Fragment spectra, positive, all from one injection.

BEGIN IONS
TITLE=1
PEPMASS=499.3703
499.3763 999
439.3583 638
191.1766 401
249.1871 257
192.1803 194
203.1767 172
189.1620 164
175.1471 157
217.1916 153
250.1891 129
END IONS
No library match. Tentative formulas, best first: C27H51N2O6+ 0.23. Eluted at 450 s.

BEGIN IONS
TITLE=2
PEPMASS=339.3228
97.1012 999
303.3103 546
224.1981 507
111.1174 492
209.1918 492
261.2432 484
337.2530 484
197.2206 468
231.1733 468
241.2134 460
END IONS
Ion formula probably C22H43O2+. Much of the strong signal is not assigned to this ion. Eluted at 450 s.

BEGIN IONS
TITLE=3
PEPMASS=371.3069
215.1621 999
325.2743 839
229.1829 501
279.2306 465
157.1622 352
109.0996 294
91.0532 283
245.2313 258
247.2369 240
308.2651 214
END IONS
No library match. No formula scored well. Eluted at 456 s.

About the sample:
Source: Mus musculus
Instrument: maXis
Preparation in this study: Mouse samples and SA113 culture extracts (EtOAc/CHCl3 or MeOH) analysed by LC-MS on a maXis qTOF instrument.
Study design: Mice with atopic dermatitis model samples grouped G1 to G4 were analysed by LC-MS, alongside cultures of Staphylococcus aureus SA113 extracted with different solvents. Blanks and a standard mix were run for quality control.
Group: G2
Title: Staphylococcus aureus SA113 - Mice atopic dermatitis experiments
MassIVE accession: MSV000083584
